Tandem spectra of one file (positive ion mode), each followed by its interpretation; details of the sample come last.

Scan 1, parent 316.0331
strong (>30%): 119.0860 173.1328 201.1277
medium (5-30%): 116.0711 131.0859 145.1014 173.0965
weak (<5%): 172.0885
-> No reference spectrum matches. No confident formula. Low-mass fragments fit 116.0711 C5H10NO2+. tR 1723 s.

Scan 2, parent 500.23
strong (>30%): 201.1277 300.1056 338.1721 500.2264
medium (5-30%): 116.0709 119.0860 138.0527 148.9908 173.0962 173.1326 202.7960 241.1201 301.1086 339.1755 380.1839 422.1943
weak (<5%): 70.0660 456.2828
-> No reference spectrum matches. No confident formula. Low-mass fragments fit 173.1326 C13H17+, 119.0860 C9H11+, 116.0709 C5H10NO2+, 70.0660 C4H8N+. tR 1716 s.

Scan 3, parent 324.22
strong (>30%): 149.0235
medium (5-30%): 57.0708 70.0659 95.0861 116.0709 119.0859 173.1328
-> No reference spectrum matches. No confident formula. Low-mass fragments fit 173.1328 C13H17+, 119.0859 C9H11+, 116.0709 C5H10NO2+, 95.0861 C7H11+, 70.0659 C4H8N+, 57.0708 C4H9+. tR 1725 s.

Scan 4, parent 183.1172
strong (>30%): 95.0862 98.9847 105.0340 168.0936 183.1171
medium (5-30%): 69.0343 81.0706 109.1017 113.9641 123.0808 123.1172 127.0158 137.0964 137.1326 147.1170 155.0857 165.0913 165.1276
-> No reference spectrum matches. No confident formula. Low-mass fragments fit 155.0857 C12H11+, 81.0706 C6H9+. tR 1726 s.

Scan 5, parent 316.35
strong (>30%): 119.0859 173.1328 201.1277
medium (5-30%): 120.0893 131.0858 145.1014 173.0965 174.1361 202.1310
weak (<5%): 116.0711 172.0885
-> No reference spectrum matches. No confident formula. tR 1720 s.

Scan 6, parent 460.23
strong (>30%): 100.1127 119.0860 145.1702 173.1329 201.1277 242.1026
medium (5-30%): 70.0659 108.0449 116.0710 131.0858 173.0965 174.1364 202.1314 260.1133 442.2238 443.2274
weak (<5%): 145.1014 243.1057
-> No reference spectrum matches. No confident formula. Low-mass fragments fit 173.1329 C13H17+, 145.1702 C8H21N2+, 131.0858 C10H11+, 119.0860 C9H11+, 116.0710 C5H10NO2+, 108.0449 C6H6NO+, 100.1127 C6H14N+, 70.0659 C4H8N+. tR 1716 s.

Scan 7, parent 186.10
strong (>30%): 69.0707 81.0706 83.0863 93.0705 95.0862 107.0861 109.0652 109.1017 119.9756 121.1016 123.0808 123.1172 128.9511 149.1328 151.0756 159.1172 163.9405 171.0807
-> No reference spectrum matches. No confident formula. Low-mass fragments fit 123.1172 C9H15+, 123.0808 C8H11O+, 121.1016 C9H13+, 109.1017 C8H13+, 109.0652 C7H9O+, 107.0861 C8H11+, 95.0862 C7H11+, 93.0705 C7H9+, 83.0863 C6H11+, 81.0706 C6H9+, 69.0707 C5H9+. tR 1727 s.

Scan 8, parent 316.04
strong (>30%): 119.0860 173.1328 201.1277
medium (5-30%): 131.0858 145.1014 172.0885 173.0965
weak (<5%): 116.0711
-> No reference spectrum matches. No confident formula. tR 1724 s.

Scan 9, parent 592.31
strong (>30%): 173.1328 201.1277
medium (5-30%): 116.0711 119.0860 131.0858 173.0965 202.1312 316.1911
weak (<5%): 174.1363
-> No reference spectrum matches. No confident formula. Low-mass fragments fit 173.1328 C13H17+, 131.0858 C10H11+, 119.0860 C9H11+, 116.0711 C5H10NO2+. tR 1719 s.

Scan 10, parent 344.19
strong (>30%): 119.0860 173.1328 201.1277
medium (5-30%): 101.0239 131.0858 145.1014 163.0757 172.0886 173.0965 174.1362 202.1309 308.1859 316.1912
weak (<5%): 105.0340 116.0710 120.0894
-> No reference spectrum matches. No confident formula. Low-mass fragments fit 173.1328 C13H17+, 145.1014 C11H13+, 131.0858 C10H11+, 119.0860 C9H11+, 101.0239 C4H5O3+. tR 1721 s.

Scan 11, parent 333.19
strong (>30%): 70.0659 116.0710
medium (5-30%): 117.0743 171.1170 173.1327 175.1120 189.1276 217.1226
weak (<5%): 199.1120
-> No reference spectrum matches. No confident formula. Low-mass fragments fit 173.1327 C13H17+, 171.1170 C13H15+, 116.0710 C5H10NO2+, 70.0659 C4H8N+. tR 1715 s.

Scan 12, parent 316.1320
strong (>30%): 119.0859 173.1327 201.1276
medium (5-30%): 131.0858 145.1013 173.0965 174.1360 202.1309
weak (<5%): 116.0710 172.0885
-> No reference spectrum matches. No confident formula. Low-mass fragments fit 173.1327 C13H17+, 145.1013 C11H13+, 131.0858 C10H11+, 119.0859 C9H11+. tR 1714 s.

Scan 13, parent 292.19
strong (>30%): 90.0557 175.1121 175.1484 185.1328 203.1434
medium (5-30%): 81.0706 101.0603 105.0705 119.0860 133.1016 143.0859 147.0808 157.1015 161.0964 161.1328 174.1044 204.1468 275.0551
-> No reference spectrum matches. No confident formula. Low-mass fragments fit 161.1328 C12H17+, 157.1015 C12H13+, 143.0859 C11H11+, 133.1016 C10H13+, 119.0860 C9H11+, 105.0705 C8H9+, 101.0603 C5H9O2+, 90.0557 C3H8NO2+, 81.0706 C6H9+. tR 1723 s.

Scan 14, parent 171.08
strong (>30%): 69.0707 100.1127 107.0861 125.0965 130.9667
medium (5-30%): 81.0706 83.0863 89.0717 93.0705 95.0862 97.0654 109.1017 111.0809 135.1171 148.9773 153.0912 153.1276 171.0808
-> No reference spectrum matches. No confident formula. Low-mass fragments fit 109.1017 C8H13+, 107.0861 C8H11+, 97.0654 C6H9O+, 95.0862 C7H11+, 93.0705 C7H9+, 83.0863 C6H11+, 81.0706 C6H9+, 69.0707 C5H9+. tR 1716 s.

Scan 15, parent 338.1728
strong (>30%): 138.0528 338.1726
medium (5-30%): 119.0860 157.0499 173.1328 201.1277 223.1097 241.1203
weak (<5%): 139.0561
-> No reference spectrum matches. No confident formula. Low-mass fragments fit 173.1328 C13H17+, 119.0860 C9H11+. tR 1717 s.

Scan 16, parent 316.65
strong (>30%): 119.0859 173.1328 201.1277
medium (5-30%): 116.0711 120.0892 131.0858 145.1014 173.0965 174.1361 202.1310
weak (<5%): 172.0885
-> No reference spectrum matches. No confident formula. Low-mass fragments fit 116.0711 C5H10NO2+. tR 1718 s.

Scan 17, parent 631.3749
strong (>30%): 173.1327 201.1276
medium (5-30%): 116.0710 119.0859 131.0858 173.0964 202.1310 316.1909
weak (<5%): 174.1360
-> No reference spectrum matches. No confident formula. Low-mass fragments fit 173.1327 C13H17+, 131.0858 C10H11+, 119.0859 C9H11+, 116.0710 C5H10NO2+. tR 1717 s.

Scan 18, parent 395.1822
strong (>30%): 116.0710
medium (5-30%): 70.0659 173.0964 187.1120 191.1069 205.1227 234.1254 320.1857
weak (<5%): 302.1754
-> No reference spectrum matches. No confident formula. Low-mass fragments fit 116.0710 C5H10NO2+, 70.0659 C4H8N+. tR 1726 s.

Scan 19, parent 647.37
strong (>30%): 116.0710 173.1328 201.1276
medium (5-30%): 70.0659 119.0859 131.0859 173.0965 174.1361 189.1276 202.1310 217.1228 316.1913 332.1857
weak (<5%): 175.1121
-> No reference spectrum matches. No confident formula. Low-mass fragments fit 173.1328 C13H17+, 131.0859 C10H11+, 119.0859 C9H11+, 116.0710 C5H10NO2+, 70.0659 C4H8N+. tR 1726 s.

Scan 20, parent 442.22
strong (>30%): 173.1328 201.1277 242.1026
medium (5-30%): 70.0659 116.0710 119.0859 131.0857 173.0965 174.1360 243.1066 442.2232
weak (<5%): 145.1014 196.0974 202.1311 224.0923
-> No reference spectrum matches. No confident formula. Low-mass fragments fit 173.1328 C13H17+, 131.0857 C10H11+, 119.0859 C9H11+, 116.0710 C5H10NO2+, 70.0659 C4H8N+. tR 1724 s.

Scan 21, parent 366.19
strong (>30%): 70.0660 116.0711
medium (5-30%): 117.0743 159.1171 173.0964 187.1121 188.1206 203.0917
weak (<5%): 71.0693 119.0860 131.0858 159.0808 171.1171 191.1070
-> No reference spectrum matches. No confident formula. Low-mass fragments fit 159.1171 C12H15+, 116.0711 C5H10NO2+, 70.0660 C4H8N+. tR 1717 s.

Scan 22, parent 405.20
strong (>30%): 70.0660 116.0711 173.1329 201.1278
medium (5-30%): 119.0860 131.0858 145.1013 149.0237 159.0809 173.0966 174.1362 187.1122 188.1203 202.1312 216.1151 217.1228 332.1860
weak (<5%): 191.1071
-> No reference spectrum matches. No confident formula. Low-mass fragments fit 173.1329 C13H17+, 145.1013 C11H13+, 131.0858 C10H11+, 119.0860 C9H11+, 116.0711 C5H10NO2+, 70.0660 C4H8N+. tR 1722 s.

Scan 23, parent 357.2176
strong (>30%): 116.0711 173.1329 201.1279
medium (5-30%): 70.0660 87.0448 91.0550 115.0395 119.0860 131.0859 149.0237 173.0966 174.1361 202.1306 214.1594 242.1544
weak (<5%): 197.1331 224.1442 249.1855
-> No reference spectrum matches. No confident formula. Low-mass fragments fit 173.1329 C13H17+, 131.0859 C10H11+, 119.0860 C9H11+, 116.0711 C5H10NO2+, 115.0395 C5H7O3+, 91.0550 C7H7+, 87.0448 C4H7O2+, 70.0660 C4H8N+. tR 1722 s.

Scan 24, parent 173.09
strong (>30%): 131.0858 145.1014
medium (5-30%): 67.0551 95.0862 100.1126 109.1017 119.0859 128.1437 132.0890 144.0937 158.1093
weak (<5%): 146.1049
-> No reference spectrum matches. No confident formula. tR 1719 s.

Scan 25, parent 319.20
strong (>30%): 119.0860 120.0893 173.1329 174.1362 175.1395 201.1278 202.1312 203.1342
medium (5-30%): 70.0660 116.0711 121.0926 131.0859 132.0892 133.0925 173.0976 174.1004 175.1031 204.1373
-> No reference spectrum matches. No confident formula. Low-mass fragments fit 131.0859 C10H11+, 119.0860 C9H11+, 116.0711 C5H10NO2+, 70.0660 C4H8N+. tR 1720 s.

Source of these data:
Organism or sample type: Aspergillus aculeatus
Instrument: Q Exactive
Title: FAC-MS A terreus
Keywords: FAC-MS
